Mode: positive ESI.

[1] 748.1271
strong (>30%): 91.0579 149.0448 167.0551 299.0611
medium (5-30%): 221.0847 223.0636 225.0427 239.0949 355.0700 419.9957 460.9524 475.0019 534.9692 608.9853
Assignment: Likely siloxane background ion. Confidence 0.95. RT 722 s.

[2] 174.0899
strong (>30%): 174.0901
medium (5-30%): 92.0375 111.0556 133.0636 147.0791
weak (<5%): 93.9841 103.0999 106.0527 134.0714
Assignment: Losses from the precursor: HCN to 147.0791. Fragments with one fitting formula: 134.0714 C7H8N3+. No confident formula. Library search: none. RT 723 s.

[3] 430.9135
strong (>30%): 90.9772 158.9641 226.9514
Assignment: Reads as salt cluster ion (C6H6O12Na7+). Confidence 0.84. RT 723 s.

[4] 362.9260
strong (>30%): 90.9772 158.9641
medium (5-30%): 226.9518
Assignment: Reads as salt cluster ion (C5H5O10Na6+). Confidence 0.94. RT 723 s.

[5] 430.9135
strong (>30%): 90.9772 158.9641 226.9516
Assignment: Reads as salt cluster ion (C6H6O12Na7+). Confidence 0.84. RT 731 s.

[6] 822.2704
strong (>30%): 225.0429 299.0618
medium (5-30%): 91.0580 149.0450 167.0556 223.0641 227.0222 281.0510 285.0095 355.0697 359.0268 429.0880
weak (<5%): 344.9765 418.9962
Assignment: Likely siloxane background ion. Confidence 0.95. RT 732 s.

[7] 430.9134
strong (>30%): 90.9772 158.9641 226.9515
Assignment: Reads as salt cluster ion (C6H6O12Na7+). Confidence 0.84. RT 736 s.

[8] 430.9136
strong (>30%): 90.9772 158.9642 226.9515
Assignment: Reads as salt cluster ion (C6H6O12Na7+). Confidence 0.84. RT 743 s.

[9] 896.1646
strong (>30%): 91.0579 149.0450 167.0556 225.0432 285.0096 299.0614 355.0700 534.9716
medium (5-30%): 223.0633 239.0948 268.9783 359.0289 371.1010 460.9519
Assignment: Likely siloxane background ion. Confidence 0.95. RT 743 s.

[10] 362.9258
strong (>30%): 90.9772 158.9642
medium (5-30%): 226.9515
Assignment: Reads as salt cluster ion (C5H5O10Na6+). Confidence 0.94. RT 744 s.

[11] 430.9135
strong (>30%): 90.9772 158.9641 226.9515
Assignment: Reads as salt cluster ion (C6H6O12Na7+). Confidence 0.84. RT 749 s.

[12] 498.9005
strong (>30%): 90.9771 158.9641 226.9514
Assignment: Reads as salt cluster ion (C7H3O10F6Na6+). Confidence 0.96. RT 749 s.

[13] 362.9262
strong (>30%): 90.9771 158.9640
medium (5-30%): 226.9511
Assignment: Reads as salt cluster ion (C5H5O10Na6+). Confidence 0.94. RT 750 s.

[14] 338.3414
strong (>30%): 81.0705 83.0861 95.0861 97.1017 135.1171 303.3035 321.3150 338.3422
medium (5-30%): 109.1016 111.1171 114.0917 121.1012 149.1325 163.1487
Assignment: C22H44NO+; most likely C22H43NO as [M+H]+. No structure assigned. Class: Fatty Acyls. Confidence 0.98. RT 751 s.
Assigned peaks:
m/z 81.0705 C6H9+
m/z 83.0861 C6H11+
m/z 95.0861 C7H11+
m/z 97.1017 C7H13+
m/z 109.1016 C8H13+
m/z 111.1171 C8H15+
m/z 114.0917 C6H12NO+
m/z 121.1012 C9H13+
m/z 135.1171 C10H15+
m/z 149.1325 C11H17+
m/z 163.1487 C12H19+
m/z 321.3150 C22H41O+
m/z 338.3422 C22H44NO+ precursor

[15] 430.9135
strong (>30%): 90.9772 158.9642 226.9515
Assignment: Reads as salt cluster ion (C6H6O12Na7+). Confidence 0.84. RT 754 s.

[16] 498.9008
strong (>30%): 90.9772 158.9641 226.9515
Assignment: Reads as salt cluster ion (C7H3O10F6Na6+). Confidence 0.96. RT 754 s.

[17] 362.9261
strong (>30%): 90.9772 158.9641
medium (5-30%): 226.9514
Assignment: Reads as salt cluster ion (C5H5O10Na6+). Confidence 0.94. RT 755 s.

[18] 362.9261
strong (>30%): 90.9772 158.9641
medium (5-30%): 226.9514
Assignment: Reads as salt cluster ion (C5H5O10Na6+). Confidence 0.94. RT 760 s.

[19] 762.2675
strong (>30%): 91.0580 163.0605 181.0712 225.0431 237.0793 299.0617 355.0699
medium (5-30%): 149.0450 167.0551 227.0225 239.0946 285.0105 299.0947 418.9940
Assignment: Likely siloxane background ion. Confidence 0.95. RT 764 s.

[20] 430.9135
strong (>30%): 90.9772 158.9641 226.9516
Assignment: Reads as salt cluster ion (C6H6O12Na7+). Confidence 0.84. RT 765 s.

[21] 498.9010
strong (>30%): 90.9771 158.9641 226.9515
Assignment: Reads as salt cluster ion (C7H3O10F6Na6+). Confidence 0.96. RT 766 s.

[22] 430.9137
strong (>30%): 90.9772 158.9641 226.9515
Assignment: Reads as salt cluster ion (C6H6O12Na7+). Confidence 0.84. RT 770 s.

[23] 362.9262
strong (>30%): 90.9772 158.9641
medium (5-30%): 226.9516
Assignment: Reads as salt cluster ion (C5H5O10Na6+). Confidence 0.94. RT 771 s.

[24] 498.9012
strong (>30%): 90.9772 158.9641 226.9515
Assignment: Reads as salt cluster ion (C7H3O10F6Na6+). Confidence 0.96. RT 771 s.

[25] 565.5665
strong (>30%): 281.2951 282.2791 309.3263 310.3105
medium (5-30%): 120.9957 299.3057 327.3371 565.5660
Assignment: Likely N-[2-(hexadecanoylamino)ethyl]octadecanamide, CCCCCCCCCCCCCCCCCC(=O)NCCNC(=O)CCCCCCCCCCCCCCC or a close isomer (C36H72N2O2, [M+H]+). Confidence 0.73. RT 772 s.
Candidates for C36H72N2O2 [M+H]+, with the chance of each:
N-[2-(hexadecanoylamino)ethyl]octadecanamide, CCCCCCCCCCCCCCCCCC(=O)NCCNC(=O)CCCCCCCCCCCCCCC: 73%
other: 27%
Assigned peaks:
m/z 281.2951 C18H37N2+
m/z 282.2791 C18H36NO+
m/z 299.3057 C18H39N2O+
m/z 309.3263 C20H41N2+
m/z 310.3105 C20H40NO+
m/z 327.3371 C20H43N2O+
m/z 565.5660 C36H73N2O2+ precursor

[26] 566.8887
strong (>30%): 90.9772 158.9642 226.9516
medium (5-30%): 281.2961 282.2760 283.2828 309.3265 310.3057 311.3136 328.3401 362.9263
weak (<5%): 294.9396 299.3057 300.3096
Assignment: Reads as salt cluster ion (C8O8F12Na5+). Confidence 0.82. RT 772 s.

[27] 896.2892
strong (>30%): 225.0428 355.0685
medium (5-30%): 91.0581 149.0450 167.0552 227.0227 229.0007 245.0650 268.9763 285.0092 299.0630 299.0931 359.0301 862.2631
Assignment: Likely siloxane background ion. Confidence 0.95. RT 773 s.

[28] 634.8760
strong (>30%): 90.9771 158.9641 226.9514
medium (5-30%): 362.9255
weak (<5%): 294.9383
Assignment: Likely inorganic or metal-containing ion. Confidence 0.80. RT 775 s.

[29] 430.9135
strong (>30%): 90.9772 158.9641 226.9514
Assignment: Reads as salt cluster ion (C6H6O12Na7+). Confidence 0.84. RT 776 s.

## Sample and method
Source given for the study: environmental samples
Acquired on: Q Exactive
Study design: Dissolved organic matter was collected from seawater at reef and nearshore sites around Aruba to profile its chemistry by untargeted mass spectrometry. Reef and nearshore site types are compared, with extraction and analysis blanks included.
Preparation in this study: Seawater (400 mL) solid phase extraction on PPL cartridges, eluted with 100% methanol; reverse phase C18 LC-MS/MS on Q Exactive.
Depth (m): 11
Extract: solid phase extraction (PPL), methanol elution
Method: C18 reverse phase, Q Exactive
Setting: nearshore
Material: seawater dissolved organic matter
Project: DOM samples from Aruba 2019
Tags: dissolved organic matter
